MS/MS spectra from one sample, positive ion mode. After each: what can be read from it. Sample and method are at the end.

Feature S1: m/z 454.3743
89.060 , 100 "C4H9O2+"; 133.086 , 54 "C6H13O3+"; 437.348 , 21 "C23H49O7+ (NH3 lost)"; 283.175 , 19 "C12H27O7+ (C11H25N lost)"; 85.101 , 18 "C6H13+"
177.113 , 17 "C8H17O4+"; 243.232 , 7 "C15H31O2+"; 149.024 , 3; 97.101 , 3; 239.149 , 3
287.258 , 3; 99.117 , 3; 117.091 , 3; 447.348 , 3; 195.123 , 3
87.044 , 2; 155.180 , 2; 83.086 , 2
What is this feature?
[M+NH4]+ of C23H48O7; a weak lead is CCCCCCCCCCCOCCOCCOCCOCCOCCOCCO or something close to it. Likely class: Organooxygen compounds. RT = 10.6 min.
Structure candidates for C23H48O7 [M+NH4]+, most likely first: CCCCCCCCCCCOCCOCCOCCOCCOCCOCCO (0.66); not listed (0.34)

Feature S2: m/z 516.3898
277.216 , 100 "C18H29O2+"; 89.060 , 42; 233.190 , 33 "C16H25O+"; 311.185 , 31; 87.044 , 31 "C4H7O2+"
225.149 , 28 "C13H21O3+"; 121.065 , 22 "C8H9O+"; 205.123 , 19 "C13H17O2+"; 133.086 , 19; 147.081 , 19 "C10H11O+"
165.091 , 19 "C10H13O2+"; 499.364 , 15 "C28H51O7+ (NH3 lost)"; 149.096 , 15 "C10H13O+"; 161.096 , 13 "C11H13O+"; 293.175 , 12
117.055 , 11 "C5H9O3+"; 317.248 , 10; 177.112 , 10; 163.112 , 10 "C11H15O+"; 131.070 , 9 "C6H11O3+"
177.128 , 7 "C12H17O+"; 273.221 , 7 "C19H29O+"; 135.081 , 6 "C9H11O+"; 207.138 , 6 "C13H19O2+"; 119.049 , 6 "C8H7O+"
137.096 , 6 "C9H13O+"; 447.348 , 4; 423.311 , 4; 167.107 , 3; 187.112 , 3
249.150 , 3; 177.091 , 3; 159.117 , 3; 135.117 , 3; 93.070 , 3
321.242 , 2
Best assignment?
Likely formula C28H50O7 ([M+NH4]+, ion C28H54NO7+). RT = 10.7 min.
Structure candidates for C28H50O7 [M+NH4]+, most likely first: CCOCCOCCOCCOCCOCCOCCOc1ccc(C(C)(C)CC(C)(C)C)cc1 (in silico) (0.07); CCCCCCCCCCc1ccc(OCCOCCOCCOCCOCCOCCO)cc1 (0.04); not listed (0.89)

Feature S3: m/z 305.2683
89.060 , 100; 151.097 , 35 "C6H15O4+ (C11H22 lost)"; 85.101 , 19 "C6H13+"; 133.086 , 18; 107.070 , 6 "C4H11O3+ (C13H26O lost)"
97.101 , 2
What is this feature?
[M+H]+ of C17H36O4; probably 2-[2-(2-undecoxyethoxy)ethoxy]ethanol, CCCCCCCCCCCOCCOCCOCCO or a near isomer. RT = 10.6 min.
Structure candidates for C17H36O4 [M+H]+, most likely first: 2-[2-(2-undecoxyethoxy)ethoxy]ethanol, CCCCCCCCCCCOCCOCCOCCO (0.71); 2-[2-[2-(8-methyldecoxy)ethoxy]ethoxy]ethanol, CCC(C)CCCCCCCOCCOCCOCCO (0.03); not listed (0.26)

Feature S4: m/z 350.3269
301.180 , 100; 273.187 , 88; 135.117 , 82 "C10H15+"; 95.086 , 79 "C7H11+"; 109.101 , 75 "C8H13+"
119.086 , 57 "C9H11+"; 89.060 , 56; 269.153 , 55; 83.086 , 52 "C6H11+"; 103.039 , 52 "C4H7O3+"
81.070 , 52 "C6H9+"; 87.044 , 48 "C4H7O2+"; 332.229 , 48; 107.086 , 44 "C8H11+"; 318.213 , 42
133.102 , 35 "C10H13+"; 333.242 , 29; 147.117 , 29 "C11H15+"; 241.158 , 27; 227.202 , 27
163.112 , 27; 99.044 , 26 "C5H7O2+"; 145.101 , 26; 171.117 , 25; 259.170 , 24
133.086 , 23; 123.117 , 23 "C9H15+"; 318.245 , 23; 121.101 , 22 "C9H13+"; 165.076 , 21
333.208 , 21; 315.233 , 21; 191.180 , 21 "C14H23+ (C5H21NO4 lost)"; 93.070 , 20 "C7H9+"; 109.065 , 20 "C7H9O+"
183.102 , 19
What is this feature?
Likely formula C19H40O4 ([M+NH4]+, ion C19H44NO4+). This scan alone may not settle the call. RT = 10.7 min.
Structure candidates for C19H40O4 [M+NH4]+, most likely first: 2-[2-(2-tridecoxyethoxy)ethoxy]ethanol, CCCCCCCCCCCCCOCCOCCOCCO (0.46); not listed (0.54)

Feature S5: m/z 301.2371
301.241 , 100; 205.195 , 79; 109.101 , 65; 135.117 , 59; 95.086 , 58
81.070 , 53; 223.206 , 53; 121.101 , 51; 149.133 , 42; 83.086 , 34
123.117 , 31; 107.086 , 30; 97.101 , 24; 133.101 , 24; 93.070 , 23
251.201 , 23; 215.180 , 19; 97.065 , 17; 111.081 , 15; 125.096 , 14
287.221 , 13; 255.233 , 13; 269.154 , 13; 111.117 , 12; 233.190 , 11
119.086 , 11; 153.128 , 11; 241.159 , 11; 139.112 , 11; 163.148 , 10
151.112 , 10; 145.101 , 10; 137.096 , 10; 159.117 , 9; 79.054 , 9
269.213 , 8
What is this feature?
Neutral losses: CH2O2 to 255.233. Candidate ion formulas, none certain: C17H33O4+ 0.87. The first would be C17H32O4 as [M+H]+. If C17H33O4+: fragment formulas: 255.233 C16H31O2+, 251.201 C16H27O2+, 233.190 C16H25O+, 223.206 C15H27O+, 215.180 C16H23+, 205.195 C15H25+, 163.148 C12H19+, 159.117 C12H15+, 153.128 C10H17O+, 151.112 C10H15O+, 149.133 C11H17+, 145.101 C11H13+, 139.112 C9H15O+, 137.096 C9H13O+, 135.117 C10H15+, 133.101 C10H13+, 125.096 C8H13O+, 123.117 C9H15+, 121.101 C9H13+, 119.086 C9H11+, 111.117 C8H15+, 111.081 C7H11O+, 109.101 C8H13+, 107.086 C8H11+, 97.101 C7H13+, 97.065 C6H9O+, 95.086 C7H11+, 93.070 C7H9+, 83.086 C6H11+, 81.070 C6H9+, 79.054 C6H7+. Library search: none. RT = 10.7 min

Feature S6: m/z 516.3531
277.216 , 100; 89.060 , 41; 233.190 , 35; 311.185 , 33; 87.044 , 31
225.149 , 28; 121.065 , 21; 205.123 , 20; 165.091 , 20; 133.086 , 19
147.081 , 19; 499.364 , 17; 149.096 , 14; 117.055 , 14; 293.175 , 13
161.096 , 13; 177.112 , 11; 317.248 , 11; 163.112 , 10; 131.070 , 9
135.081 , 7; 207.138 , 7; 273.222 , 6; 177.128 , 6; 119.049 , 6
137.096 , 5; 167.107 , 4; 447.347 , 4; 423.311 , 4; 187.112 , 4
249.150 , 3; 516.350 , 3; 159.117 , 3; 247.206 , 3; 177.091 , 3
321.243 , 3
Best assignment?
Candidate ion formulas, none certain: C27H50NO8+ 0.73. If C27H50NO8+: peaks explained: 423.311 C25H43O5+, 311.185 C17H27O5+, 277.216 C18H29O2+, 273.222 C19H29O+, 233.190 C16H25O+, 225.149 C13H21O3+, 207.138 C13H19O2+, 205.123 C13H17O2+, 177.128 C12H17O+, 167.107 C10H15O2+, 165.091 C10H13O2+, 163.112 C11H15O+, 161.096 C11H13O+, 149.096 C10H13O+, 147.081 C10H11O+, 137.096 C9H13O+, 135.081 C9H11O+, 131.070 C6H11O3+, 121.065 C8H9O+, 119.049 C8H7O+, 117.055 C5H9O3+, 87.044 C4H7O2+. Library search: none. RT = 10.7 min

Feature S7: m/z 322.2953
151.097 , 100 "C6H15O4+ (C11H25N lost)"; 89.060 , 84; 133.086 , 17; 85.101 , 15 "C6H13+"; 305.269 , 8 "C17H37O4+ (NH3 lost)"
107.070 , 6 "C4H11O3+"
What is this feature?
[M+NH4]+ of C17H36O4; a weak lead is 2-[2-(2-undecoxyethoxy)ethoxy]ethanol, CCCCCCCCCCCOCCOCCOCCO or something close to it. RT = 10.6 min.
Structure candidates for C17H36O4 [M+NH4]+, most likely first: 2-[2-(2-undecoxyethoxy)ethoxy]ethanol, CCCCCCCCCCCOCCOCCOCCO (0.69); 2-[2-[2-(9-methyldecoxy)ethoxy]ethoxy]ethanol, CC(C)CCCCCCCCOCCOCCOCCO (0.07); not listed (0.24)

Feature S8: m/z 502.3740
89.060 , 100; 133.086 , 67; 359.207 , 56 "C18H31O7+ (C9H21N lost)"; 121.065 , 53 "C8H9O+"; 165.091 , 43 "C10H13O2+"
291.232 , 40; 485.348 , 35 "C27H49O7+ (NH3 lost)"; 85.101 , 22 "C6H13+"; 177.113 , 20; 247.206 , 20 "C17H27O+"
209.118 , 14 "C12H17O3+"; 147.081 , 14 "C10H11O+"; 149.096 , 13 "C10H13O+"; 135.081 , 9 "C9H11O+"; 163.112 , 8 "C11H15O+"
87.044 , 7 "C4H7O2+"; 93.070 , 7 "C7H9+"; 271.154 , 6 "C14H23O5+"; 335.259 , 6; 447.348 , 5
315.181 , 4 "C16H27O6+ (C11H25NO lost)"; 191.107 , 3; 121.101 , 3; 119.086 , 3; 91.054 , 3
107.086 , 3; 221.138 , 3; 119.049 , 3; 273.222 , 3; 167.107 , 2
95.086 , 2; 235.132 , 2; 253.144 , 2
What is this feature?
[M+NH4]+ of C27H48O7; a weak lead is CCCCCCCCCc1ccc(OCCOCCOCCOCCOCCOCCO)cc1 or something close to it. RT = 10.7 min.
Structure candidates for C27H48O7 [M+NH4]+, most likely first: CCCCCCC(C)(C)c1ccc(OCCOCCOCCOCCOCCOCCO)cc1 (0.21); CCCCCCCCCc1ccc(OCCOCCOCCOCCOCCOCCO)cc1 (0.14); not listed (0.65)

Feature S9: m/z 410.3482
89.060 , 100; 133.086 , 61; 393.322 , 37 "C21H45O6+ (NH3 lost)"; 239.149 , 30 "C10H23O6+ (C11H25N lost)"; 85.101 , 19 "C6H13+"
177.112 , 12; 243.232 , 6; 151.097 , 5 "C6H15O4+"; 195.123 , 3; 97.101 , 3
99.117 , 3; 287.258 , 3; 155.180 , 3; 149.024 , 2; 83.086 , 2
117.091 , 2
What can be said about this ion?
[M+NH4]+ of C21H44O6; a weak lead is 2-[2-[2-[2-(2-undecoxyethoxy)ethoxy]ethoxy]ethoxy]ethanol, CCCCCCCCCCCOCCOCCOCCOCCOCCO or something close to it. RT = 10.6 min.
Structure candidates for C21H44O6 [M+NH4]+, most likely first: 2-[2-[2-[2-(2-undecoxyethoxy)ethoxy]ethoxy]ethoxy]ethanol, CCCCCCCCCCCOCCOCCOCCOCCOCCO (0.66); CC(C)CCCCCCCCOCCOCCOCCOCCOCCO (0.05); not listed (0.29)

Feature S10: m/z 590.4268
89.060 , 100; 133.086 , 77; 291.232 , 41 "C19H31O2+"; 121.065 , 28 "C8H9O+"; 247.206 , 23 "C17H27O+"
573.400 , 21 "C31H57O9+ (NH3 lost)"; 177.113 , 19; 85.101 , 19 "C6H13+"; 165.091 , 19 "C10H13O2+"; 87.044 , 14 "C4H7O2+"
147.081 , 13 "C10H11O+"; 149.096 , 13 "C10H13O+"; 447.260 , 9 "C22H39O9+ (C9H21N lost)"; 163.112 , 9 "C11H15O+"; 335.258 , 9
209.117 , 8 "C12H17O3+"; 135.081 , 7 "C9H11O+"; 131.071 , 6 "C6H11O3+"; 93.070 , 6 "C7H9+"; 590.428 , 5 "C31H60NO9+ (precursor)"
109.101 , 5 "C8H13+"; 447.346 , 5; 191.108 , 4; 193.123 , 4; 221.138 , 4
159.117 , 4; 119.086 , 3; 273.221 , 3; 175.097 , 3; 235.133 , 3
107.086 , 3; 121.101 , 3; 95.049 , 3; 255.159 , 3; 359.207 , 3
107.049 , 3
What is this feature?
[M+NH4]+ of C31H56O9; a weak lead is CCCCCCCCCc1ccc(OCCOCCOCCOCCOCCOCCOCCOCCO)cc1 or something close to it. Likely class: Phenol ethers. RT = 10.7 min.
Structure candidates for C31H56O9 [M+NH4]+, most likely first: CCCCCCCCCc1ccc(OCCOCCOCCOCCOCCOCCOCCOCCO)cc1 (0.30); CCCCCCC(C)(C)c1ccc(OCCOCCOCCOCCOCCOCCOCCOCCO)cc1 (0.20); not listed (0.50)

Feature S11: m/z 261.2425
89.060 , 100; 107.071 , 91 "C4H11O3+ (C11H22 lost)"; 85.101 , 40 "C6H13+ (C9H20O3 lost)"; 243.174 , 23; 159.117 , 21
187.112 , 20; 173.133 , 19; 121.101 , 17 "C9H13+ (C6H20O3 lost)"; 201.164 , 17; 145.101 , 14
81.070 , 14 "C6H9+ (C9H24O3 lost)"; 133.102 , 14; 95.086 , 14 "C7H11+ (C8H22O3 lost)"; 107.086 , 14 "C8H11+ (C7H22O3 lost)"; 205.123 , 13
93.070 , 11 "C7H9+ (C8H24O3 lost)"; 187.150 , 10; 119.086 , 8; 191.107 , 8; 215.180 , 8
131.086 , 8; 173.096 , 8; 109.101 , 8 "C8H13+ (C7H20O3 lost)"; 161.133 , 7; 149.024 , 7
243.212 , 7; 135.117 , 7 "C10H15+ (C5H18O3 lost)"; 135.080 , 7; 105.070 , 7; 229.123 , 7
147.117 , 7; 183.117 , 6; 219.138 , 6; 229.160 , 6; 149.096 , 5
91.055 , 5
Best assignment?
[M+H]+ of C15H32O3; a weak lead is 2-(2-undecoxyethoxy)ethanol, CCCCCCCCCCCOCCOCCO or something close to it. RT = 10.7 min.
Structure candidates for C15H32O3 [M+H]+, most likely first: 2-(2-undecoxyethoxy)ethanol, CCCCCCCCCCCOCCOCCO (0.24); not listed (0.76)

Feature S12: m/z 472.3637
233.190 , 100 "C16H25O+"; 117.055 , 90 "C5H9O3+"; 87.044 , 62 "C4H7O2+"; 121.065 , 59 "C8H9O+"; 133.086 , 57
181.123 , 51 "C11H17O2+"; 277.216 , 47; 249.149 , 41 "C15H21O3+"; 89.060 , 35; 161.096 , 35 "C11H13O+"
455.337 , 28 "C26H47O6+ (NH3 lost)"; 147.081 , 22 "C10H11O+"; 165.091 , 21 "C10H13O2+"; 267.159 , 20; 209.117 , 19 "C12H17O3+"
321.243 , 18; 163.112 , 17 "C11H15O+"; 135.081 , 14 "C9H11O+"; 119.049 , 12 "C8H7O+"; 149.096 , 11 "C10H13O+"
205.123 , 10 "C13H17O2+"; 343.213 , 9 "C18H31O6+ (C8H19N lost)"; 343.175 , 8; 161.081 , 8 "C7H13O4+"; 177.128 , 8 "C12H17O+"
137.096 , 7 "C9H13O+"; 273.221 , 7; 187.112 , 6 "C13H15O+"; 101.060 , 6 "C5H9O2+"; 207.138 , 6 "C13H19O2+"
447.347 , 6; 189.128 , 6 "C13H17O+"; 159.117 , 5 "C12H15+"; 325.201 , 5; 93.070 , 5 "C7H9+"
361.186 , 4
Annotation?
[M+NH4]+ of C26H46O6; a weak lead is CCOCCOCCOCCOCCOCCOc1ccc(C(C)(C)CC(C)(C)C)cc1 or something close to it. RT = 10.8 min.
Structure candidates for C26H46O6 [M+NH4]+, most likely first: CCOCCOCCOCCOCCOCCOc1ccc(C(C)(C)CC(C)(C)C)cc1 (0.18); CCC(C)(C)c1ccc(OCCOCCOCCOCCOCCO)c(C(C)(C)CC)c1 (0.11); not listed (0.71)

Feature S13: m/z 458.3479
315.181 , 100 "C16H27O6+ (C9H21N lost)"; 89.060 , 79; 121.065 , 77 "C8H9O+"; 133.086 , 62; 165.091 , 56 "C10H13O2+"
441.322 , 28 "C25H45O6+ (NH3 lost)"; 85.101 , 26 "C6H13+"; 209.118 , 22 "C12H17O3+"; 291.232 , 19; 247.206 , 17 "C17H27O+"
147.081 , 11 "C10H11O+"; 177.112 , 10; 93.070 , 9 "C7H9+"; 227.128 , 6 "C12H19O4+"; 87.044 , 5 "C4H7O2+"
135.080 , 5 "C9H11O+"; 149.096 , 4 "C10H13O+"; 121.101 , 4 "C9H13+"; 163.112 , 4 "C11H15O+"; 345.279 , 4 "C23H37O2+ (C2H11NO4 lost)"
109.101 , 4 "C8H13+"; 271.153 , 4; 91.054 , 4 "C7H7+"; 95.086 , 4 "C7H11+"; 447.348 , 4
329.195 , 4; 81.070 , 4; 119.086 , 4; 107.086 , 4; 335.258 , 3
135.117 , 3; 119.050 , 3; 277.217 , 3; 139.076 , 2; 145.101 , 2
95.049 , 2
Annotation?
[M+NH4]+ of C25H44O6; a weak lead is CCCCCCCCCc1ccc(OCCOCCOCCOCCOCCO)cc1 or something close to it. Likely class: Benzene and substituted derivatives. RT = 10.7 min.
Structure candidates for C25H44O6 [M+NH4]+, most likely first: CCCCCCC(C)(C)c1ccc(OCCOCCOCCOCCOCCO)cc1 (0.28); CCCCCCCCCc1ccc(OCCOCCOCCOCCOCCO)cc1 (0.14); not listed (0.58)

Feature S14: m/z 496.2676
277.120 , 100 "C13H22ClO4+"; 125.096 , 58 "C8H13O+"; 95.086 , 55 "C7H11+"; 97.101 , 53 "C7H13+"; 305.151 , 51
107.086 , 50 "C8H11+"; 109.101 , 48 "C8H13+"; 81.070 , 47 "C6H9+"; 135.117 , 39 "C10H15+"; 83.086 , 38 "C6H11+"
89.060 , 36 "C4H9O2+"; 111.081 , 32 "C7H11O+"; 203.128 , 30 "C10H19O4+"; 93.070 , 29 "C7H9+"; 121.101 , 29 "C9H13+"
97.065 , 28 "C6H9O+"; 157.123 , 28 "C9H17O2+"; 133.086 , 27 "C6H13O3+"; 147.117 , 27 "C11H15+"; 111.044 , 27 "C6H7O2+"
133.101 , 26 "C10H13+"; 109.065 , 26 "C7H9O+"; 135.081 , 26 "C9H11O+"; 123.117 , 26 "C9H15+"; 85.065 , 25 "C5H9O+"
145.101 , 25 "C11H13+"; 105.070 , 23 "C8H9+"; 137.133 , 23 "C10H17+"; 275.273 , 23 "C20H35+"; 143.071 , 23 "C7H11O3+"
131.086 , 23 "C10H11+"; 319.286 , 22; 123.081 , 22 "C8H11O+"; 153.091 , 22 "C9H13O2+"; 151.097 , 22 "C6H15O4+"
149.096 , 21 "C10H13O+"
What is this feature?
Likely formula C23H39ClO8 ([M+NH4]+, ion C23H43ClNO8+). This scan alone may not settle the call. RT = 10.7 min

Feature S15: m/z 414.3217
271.154 , 100 "C14H23O5+ (C9H21N lost)"; 121.065 , 65 "C8H9O+"; 89.060 , 47; 165.091 , 43 "C10H13O2+"; 133.086 , 24
85.101 , 21 "C6H13+"; 209.118 , 12 "C12H17O3+"; 397.295 , 9 "C23H41O5+ (NH3 lost)"; 93.070 , 7 "C7H9+"; 177.113 , 7
147.081 , 6 "C10H11O+"; 291.232 , 6; 247.206 , 6; 183.102 , 4 "C10H15O3+"; 227.128 , 3
95.049 , 2; 347.258 , 2; 91.054 , 2
Identity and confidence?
Likely formula C23H40O5 ([M+NH4]+, ion C23H44NO5+). RT = 10.7 min.
Structure candidates for C23H40O5 [M+NH4]+, most likely first: CCCCCCC(C)(C)c1ccc(OCCOCCOCCOCCO)cc1 (0.30); not listed (0.70)

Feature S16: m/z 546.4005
89.060 , 100; 133.086 , 73; 121.065 , 40 "C8H9O+"; 291.232 , 38 "C19H31O2+"; 165.091 , 26 "C10H13O2+"
529.374 , 26 "C29H53O8+ (NH3 lost)"; 247.206 , 21 "C17H27O+"; 85.101 , 20 "C6H13+"; 177.113 , 20; 403.233 , 20 "C20H35O8+ (C9H21N lost)"
147.081 , 13 "C10H11O+"; 209.118 , 13 "C12H17O3+"; 149.096 , 13 "C10H13O+"; 87.044 , 10 "C4H7O2+"; 135.081 , 9 "C9H11O+"
335.258 , 8; 163.112 , 8 "C11H15O+"; 93.070 , 6 "C7H9+"; 191.107 , 4 "C12H15O2+"; 447.346 , 4
131.071 , 4; 221.137 , 3; 315.181 , 3; 273.222 , 3; 211.132 , 3
107.086 , 3; 119.086 , 3; 95.086 , 2; 193.122 , 2; 161.097 , 2
105.070 , 2; 109.101 , 2; 91.054 , 2; 546.398 , 2 "C29H56NO8+ (precursor)"; 359.208 , 2
121.101 , 2
Annotation?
[M+NH4]+ of C29H52O8; a weak lead is CCCCCCCCCc1ccc(OCCOCCOCCOCCOCCOCCOCCO)cc1 or something close to it. RT = 10.7 min.
Structure candidates for C29H52O8 [M+NH4]+, most likely first: CCCCCCCCCc1ccc(OCCOCCOCCOCCOCCOCCOCCO)cc1 (0.22); CCCCCCC(C)(C)c1ccc(OCCOCCOCCOCCOCCOCCOCCO)cc1 (0.18); not listed (0.60)

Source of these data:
Source given for the study: environmental samples
Instrument: Q-Exactive
Preparation in this study: Dissolved organic matter extracts analysed by untargeted LC-MS/MS on a Q-Exactive instrument.
Material: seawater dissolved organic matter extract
Method: Q-Exactive LC-MS/MS
Title: DOM Scripps Pier - 02162016
